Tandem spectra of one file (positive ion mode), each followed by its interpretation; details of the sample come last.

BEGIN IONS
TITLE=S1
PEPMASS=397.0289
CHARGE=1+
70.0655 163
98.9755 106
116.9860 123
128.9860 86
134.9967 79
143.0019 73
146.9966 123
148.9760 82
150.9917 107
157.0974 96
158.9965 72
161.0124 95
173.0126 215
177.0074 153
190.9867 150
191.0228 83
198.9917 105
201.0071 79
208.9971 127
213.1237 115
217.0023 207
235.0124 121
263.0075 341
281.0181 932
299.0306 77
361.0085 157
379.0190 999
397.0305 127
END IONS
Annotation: Precursor loses H2O to 379.0190, 2 H2O to 361.0085. By mass alone: 157.0974 C7H13N2O2+, 70.0655 C4H8N+. Possible markers: 70.0655 (proline immonium). Formula: undetermined. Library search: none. tR 2.6 min.

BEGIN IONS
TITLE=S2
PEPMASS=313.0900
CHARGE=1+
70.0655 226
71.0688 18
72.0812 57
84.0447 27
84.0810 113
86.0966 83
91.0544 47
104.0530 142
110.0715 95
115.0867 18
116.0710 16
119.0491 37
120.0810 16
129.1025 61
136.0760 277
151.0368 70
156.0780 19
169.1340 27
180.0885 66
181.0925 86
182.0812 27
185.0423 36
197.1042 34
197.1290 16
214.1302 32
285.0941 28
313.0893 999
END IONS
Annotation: Precursor loses C6H10O5 to 151.0368. By mass alone: 136.0760 C8H10NO+, 129.1025 C6H13N2O+, 120.0810 C8H10N+, 116.0710 C5H10NO2+, 115.0867 C5H11N2O+, 110.0715 C5H8N3+, 91.0544 C7H7+, 86.0966 C5H12N+, 84.0810 C5H10N+, 84.0447 C4H6NO+, 72.0812 C4H10N+, 70.0655 C4H8N+. Possible markers: 136.0760 (tyrosine immonium), 110.0715 (histidine immonium), 91.0544 (benzyl or tropylium). Formula: undetermined. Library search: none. tR 7.3 min.

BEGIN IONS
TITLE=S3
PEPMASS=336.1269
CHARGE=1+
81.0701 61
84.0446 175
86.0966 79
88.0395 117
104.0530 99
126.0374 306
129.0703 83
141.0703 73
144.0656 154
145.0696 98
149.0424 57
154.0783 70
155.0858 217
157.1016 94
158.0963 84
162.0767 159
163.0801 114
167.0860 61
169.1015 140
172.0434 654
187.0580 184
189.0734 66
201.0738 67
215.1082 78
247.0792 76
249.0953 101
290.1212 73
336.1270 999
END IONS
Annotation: Best ion formula, uncertain: C17H22NO4S+. Estimated probability 0.70. tR 8.4 min.
Peak formulas, by exact mass: 81.0701: C6H9+; 84.0446: C4H6NO+; 86.0966: C5H12N+; 88.0395: C3H6NO2+; 104.0530: C4H10NS+; 126.0374: C6H8NS+; 129.0703: C10H9+; 141.0703: C11H9+ (loss of C6H13NO4S); 144.0656: C6H10NO3+ (loss of C11H12OS); 149.0424: C9H9S+ (loss of C8H13NO4); 154.0783: C12H10+•; 155.0858: C12H11+ (loss of C5H11NO4S); 157.1016: C12H13+ (loss of C5H9NO4S); 158.0963: C11H12N+ (loss of C6H10O4S); 162.0767: C6H12NO4+ (loss of C11H10S); 167.0860: C13H11+ (loss of C4H11NO4S); 169.1015: C13H13+ (loss of C4H9NO4S); 172.0434: C7H10NO2S+ (loss of C10H12O2); 187.0580: C12H11S+ (loss of C5H11NO4); 189.0734: C12H13S+ (loss of C5H9NO4); 201.0738: C13H13S+ (loss of C4H9NO4); 247.0792: C14H15O2S+ (loss of C3H7NO2); 249.0953: C14H17O2S+ (loss of C3H5NO2); 290.1212: C16H20NO2S+ (loss of CH2O2); 336.1270: C17H22NO4S+ precursor

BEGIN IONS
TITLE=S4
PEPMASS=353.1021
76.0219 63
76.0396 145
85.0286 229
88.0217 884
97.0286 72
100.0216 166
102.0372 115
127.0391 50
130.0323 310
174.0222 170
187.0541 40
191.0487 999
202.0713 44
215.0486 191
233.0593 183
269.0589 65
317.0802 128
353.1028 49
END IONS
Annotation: Precursor loses 2 H2O to 317.0802, C6H10O5 to 191.0487. By mass alone: 127.0391 C6H7O3+, 97.0286 C5H5O2+, 85.0286 C4H5O2+, 76.0396 C2H6NO2+. Formula candidates: C12H21N2O8S+ (98% of fragment height). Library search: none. tR 5.4 min.

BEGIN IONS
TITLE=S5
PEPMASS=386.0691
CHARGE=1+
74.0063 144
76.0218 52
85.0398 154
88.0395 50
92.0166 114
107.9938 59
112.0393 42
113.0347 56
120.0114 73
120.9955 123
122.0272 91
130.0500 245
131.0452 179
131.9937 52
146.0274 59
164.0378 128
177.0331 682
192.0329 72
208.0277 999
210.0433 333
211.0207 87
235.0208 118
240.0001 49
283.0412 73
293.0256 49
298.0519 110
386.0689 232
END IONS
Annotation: By mass alone: 130.0500 C5H8NO3+, 113.0347 C4H5N2O2+, 88.0395 C3H6NO2+, 85.0398 C3H5N2O+. Formula candidates: C11H20N3O8S2+ (100% of fragment height). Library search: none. tR 1.8 min.

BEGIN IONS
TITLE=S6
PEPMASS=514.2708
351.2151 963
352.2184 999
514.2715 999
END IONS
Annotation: Best ion formula, uncertain: C24H42NaO10+. The selected precursor is its M+1 isotope peak. tR 9.2 min.

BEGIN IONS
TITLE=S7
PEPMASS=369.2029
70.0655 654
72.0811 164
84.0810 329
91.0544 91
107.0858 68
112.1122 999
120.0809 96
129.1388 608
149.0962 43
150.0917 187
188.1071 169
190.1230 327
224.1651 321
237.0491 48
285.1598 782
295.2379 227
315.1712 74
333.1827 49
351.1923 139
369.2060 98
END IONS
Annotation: Precursor loses H2O to 351.1923. Formula candidates: C18H29N2O6+ (90% of fragment height). The first would be C18H28N2O6 as [M+H]+. Assuming C18H29N2O6+: fragment formulas: 351.1923 C18H27N2O5+, 333.1827 C18H25N2O4+, 315.1712 C18H23N2O3+, 285.1598 C17H21N2O2+, 224.1651 C13H22NO2+, 190.1230 C12H16NO+, 188.1071 C12H14NO+, 150.0917 C9H12NO+, 149.0962 C10H13O+, 129.1388 C7H17N2+, 120.0809 C8H10N+, 112.1122 C7H14N+, 107.0858 C8H11+, 91.0544 C7H7+, 84.0810 C5H10N+, 72.0811 C4H10N+, 70.0655 C4H8N+. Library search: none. tR 7.2 min.

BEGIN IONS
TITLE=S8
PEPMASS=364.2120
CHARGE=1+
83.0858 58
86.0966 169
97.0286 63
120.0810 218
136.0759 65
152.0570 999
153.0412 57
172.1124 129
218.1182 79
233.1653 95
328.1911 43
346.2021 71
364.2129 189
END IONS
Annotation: Best ion formula, uncertain: C20H30NO5+. Much of the strong signal is not assigned to this ion. tR 8.2 min.

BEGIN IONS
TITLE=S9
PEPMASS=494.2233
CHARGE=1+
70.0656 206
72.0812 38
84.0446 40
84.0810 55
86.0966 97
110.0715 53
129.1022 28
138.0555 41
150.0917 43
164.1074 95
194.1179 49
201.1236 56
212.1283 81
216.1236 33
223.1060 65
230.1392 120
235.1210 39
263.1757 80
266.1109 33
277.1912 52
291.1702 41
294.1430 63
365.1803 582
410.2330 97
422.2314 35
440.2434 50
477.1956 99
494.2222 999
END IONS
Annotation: Ion C20H33N5NaO8+, likely [M+Na]+ of C20H33N5O8; structure open. Another ion of the same compound would help confirm this. Estimated probability 0.73. tR 7.4 min.
Peak formulas, by exact mass: 70.0656: C4H8N+; 72.0812: C4H10N+; 84.0446: C4H6NO+; 84.0810: C5H10N+; 86.0966: C5H12N+; 110.0715: C5H8N3+; 129.1022: C6H13N2O+; 138.0555: C7H8NO2+; 150.0917: C9H12NO+; 164.1074: C10H14NO+; 194.1179: C11H16NO2+; 201.1236: C9H17N2O3+; 212.1283: C11H18NO3+; 216.1236: C10H18NO4+; 223.1060: C9H16N2NaO3+; 230.1392: C11H20NO4+; 235.1210: C14H16N2Na+; 263.1757: C15H23N2O2+; 277.1912: C16H25N2O2+; 291.1702: C16H23N2O3+; 294.1430: C12H21N3NaO4+; 365.1803: C15H26N4NaO5+ (loss of C5H7NO3); 477.1956: C20H30N4NaO8+ (loss of NH3); 494.2222: C20H33N5NaO8+ precursor

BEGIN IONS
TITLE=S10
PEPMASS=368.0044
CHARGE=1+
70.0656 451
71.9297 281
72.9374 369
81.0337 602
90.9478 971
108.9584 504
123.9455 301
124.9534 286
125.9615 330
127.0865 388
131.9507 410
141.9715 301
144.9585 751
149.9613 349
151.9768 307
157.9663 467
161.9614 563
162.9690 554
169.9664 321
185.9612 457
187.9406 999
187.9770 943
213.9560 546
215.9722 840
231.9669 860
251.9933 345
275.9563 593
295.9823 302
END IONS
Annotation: Reads as inorganic or metal-containing ion. Estimated probability 0.65. tR 2.6 min.

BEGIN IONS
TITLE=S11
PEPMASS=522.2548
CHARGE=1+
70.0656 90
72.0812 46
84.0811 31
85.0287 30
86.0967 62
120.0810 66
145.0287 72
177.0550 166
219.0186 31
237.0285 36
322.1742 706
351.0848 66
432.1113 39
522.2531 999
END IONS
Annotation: Best ion formula, uncertain: C22H37N5NaO8+. Another ion of the same compound would help confirm this. Estimated probability 0.59. tR 7.7 min.
Peak formulas, by exact mass: 70.0656: C4H8N+; 72.0812: C4H10N+; 84.0811: C5H10N+; 85.0287: C4H5O2+; 86.0967: C5H12N+; 120.0810: C8H10N+; 145.0287: C9H5O2+; 177.0550: C10H9O3+; 322.1742: C14H25N3NaO4+; 522.2531: C22H37N5NaO8+ precursor

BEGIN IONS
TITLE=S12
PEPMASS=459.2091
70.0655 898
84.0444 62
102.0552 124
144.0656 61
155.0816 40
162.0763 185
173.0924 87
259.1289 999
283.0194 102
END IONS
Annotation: By mass alone: 173.0924 C7H13N2O3+, 144.0656 C6H10NO3+, 102.0552 C4H8NO2+, 84.0444 C4H6NO+, 70.0655 C4H8N+. Possible markers: 70.0655 (proline immonium). Formula candidates: C19H31N4O9+ (91% of fragment height). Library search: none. tR 6.8 min.

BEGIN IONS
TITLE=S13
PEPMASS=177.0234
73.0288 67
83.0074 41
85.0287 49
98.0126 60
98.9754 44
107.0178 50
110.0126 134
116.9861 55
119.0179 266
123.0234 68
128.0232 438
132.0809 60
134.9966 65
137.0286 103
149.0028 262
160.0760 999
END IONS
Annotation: By mass alone: 73.0288 C3H5O2+. Formula: undetermined. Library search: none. tR 2.5 min.

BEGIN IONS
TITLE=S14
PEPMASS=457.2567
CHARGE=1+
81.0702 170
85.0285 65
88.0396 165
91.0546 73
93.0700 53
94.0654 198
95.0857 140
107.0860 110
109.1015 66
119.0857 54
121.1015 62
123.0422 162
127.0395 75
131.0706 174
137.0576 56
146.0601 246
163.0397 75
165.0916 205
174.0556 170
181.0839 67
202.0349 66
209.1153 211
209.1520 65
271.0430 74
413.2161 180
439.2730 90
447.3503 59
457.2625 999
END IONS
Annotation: By mass alone: 165.0916 C10H13O2+, 131.0706 C6H11O3+, 127.0395 C6H7O3+, 121.1015 C9H13+, 119.0857 C9H11+, 109.1015 C8H13+, 107.0860 C8H11+, 95.0857 C7H11+, 94.0654 C6H8N+, 93.0700 C7H9+, 91.0546 C7H7+, 88.0396 C3H6NO2+, 85.0285 C4H5O2+, 81.0702 C6H9+. Possible markers: 91.0546 (benzyl or tropylium). Formula: undetermined. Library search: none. tR 10.1 min.

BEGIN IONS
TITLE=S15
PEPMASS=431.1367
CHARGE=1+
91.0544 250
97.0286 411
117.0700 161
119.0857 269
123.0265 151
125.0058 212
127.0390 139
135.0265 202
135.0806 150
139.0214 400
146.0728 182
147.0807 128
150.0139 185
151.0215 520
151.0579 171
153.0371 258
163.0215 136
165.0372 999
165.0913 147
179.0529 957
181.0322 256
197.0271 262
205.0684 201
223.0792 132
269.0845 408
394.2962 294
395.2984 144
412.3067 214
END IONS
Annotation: Precursor loses C6H10O5 to 269.0845. By mass alone: 135.0806 C9H11O+, 127.0390 C6H7O3+, 119.0857 C9H11+, 117.0700 C9H9+, 97.0286 C5H5O2+, 91.0544 C7H7+. Possible markers: 91.0544 (benzyl or tropylium). Formula: undetermined. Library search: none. tR 9.6 min.

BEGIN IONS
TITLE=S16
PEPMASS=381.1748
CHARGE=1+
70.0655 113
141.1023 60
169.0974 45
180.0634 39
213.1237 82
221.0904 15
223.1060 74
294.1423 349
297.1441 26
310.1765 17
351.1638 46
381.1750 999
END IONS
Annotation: Best ion formula, uncertain: C15H26N4NaO6+. Estimated probability 0.79. tR 3.7 min.
Possible structures for C15H26N4O6 [M+Na]+ (probability): CC(C)C(NC(=O)C(CO)NC(=O)C1CCCN1C(=O)CN)C(=O)O 18%; CCOC(=O)C(CCC(N)=O)NC(=O)C1CCCN1C(=O)C(N)CO (in silico) 7%; something else 75%
Peak formulas, by exact mass: 70.0655: C4H8N+; 141.1023: C7H13N2O+; 169.0974: C8H13N2O2+; 180.0634: C7H11NNaO3+; 213.1237: C10H17N2O3+ (loss of C5H9N2NaO3); 221.0904: C9H14N2NaO3+ (loss of C6H12N2O3); 223.1060: C9H16N2NaO3+ (loss of C6H10N2O3); 294.1423: C12H21N3NaO4+ (loss of C3H5NO2); 297.1441: C14H21N2O5+ (loss of CH5N2NaO); 310.1765: C15H24N3O4+ (loss of H2NNaO2); 351.1638: C14H24N4NaO5+ (loss of CH2O); 381.1750: C15H26N4NaO6+ precursor

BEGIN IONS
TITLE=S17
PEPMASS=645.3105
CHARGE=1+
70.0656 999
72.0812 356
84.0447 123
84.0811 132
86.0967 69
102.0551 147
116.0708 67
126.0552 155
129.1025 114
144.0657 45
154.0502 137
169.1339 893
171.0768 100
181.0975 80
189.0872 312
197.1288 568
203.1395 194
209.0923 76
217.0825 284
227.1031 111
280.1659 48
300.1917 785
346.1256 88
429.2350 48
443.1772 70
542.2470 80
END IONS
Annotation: By mass alone: 171.0768 C7H11N2O3+, 169.1339 C9H17N2O+, 154.0502 C7H8NO3+, 129.1025 C6H13N2O+, 126.0552 C6H8NO2+, 116.0708 C5H10NO2+, 102.0551 C4H8NO2+, 86.0967 C5H12N+, 84.0811 C5H10N+, 84.0447 C4H6NO+, 72.0812 C4H10N+, 70.0656 C4H8N+. Possible markers: 70.0656 (proline immonium). Formula: undetermined. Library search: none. tR 7.7 min.

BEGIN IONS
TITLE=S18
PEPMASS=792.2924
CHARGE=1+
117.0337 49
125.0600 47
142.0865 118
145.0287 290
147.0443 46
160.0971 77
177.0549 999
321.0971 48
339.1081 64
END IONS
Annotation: Best ion formula, uncertain: C34H50NO20+. A better scan would help confirm this. Estimated probability 0.69. tR 7.5 min.
Peak formulas, by exact mass: 117.0337: C8H5O+; 125.0600: C7H9O2+; 142.0865: C7H12NO2+; 145.0287: C9H5O2+; 147.0443: C9H7O2+; 160.0971: C7H14NO3+; 177.0549: C10H9O3+; 321.0971: C16H17O7+; 339.1081: C16H19O8+

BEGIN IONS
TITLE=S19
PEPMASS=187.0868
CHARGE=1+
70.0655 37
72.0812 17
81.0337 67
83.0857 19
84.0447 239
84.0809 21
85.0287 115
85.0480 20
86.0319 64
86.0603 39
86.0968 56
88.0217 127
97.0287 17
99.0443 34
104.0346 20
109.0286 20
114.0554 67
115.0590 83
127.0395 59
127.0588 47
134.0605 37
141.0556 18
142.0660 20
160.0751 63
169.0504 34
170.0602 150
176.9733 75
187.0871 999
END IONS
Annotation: Ion C11H11N2O+, likely [M+H]+ of C11H10N2O; structure open. tR 3.9 min.

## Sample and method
Organism listed for the study: Solanum lycopersicum
MS platform: Q Exactive
Extract: methanol-water (1:1)
Method: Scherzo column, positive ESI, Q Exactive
Dataset: Tomato Endophyte Positive Mode
Accession: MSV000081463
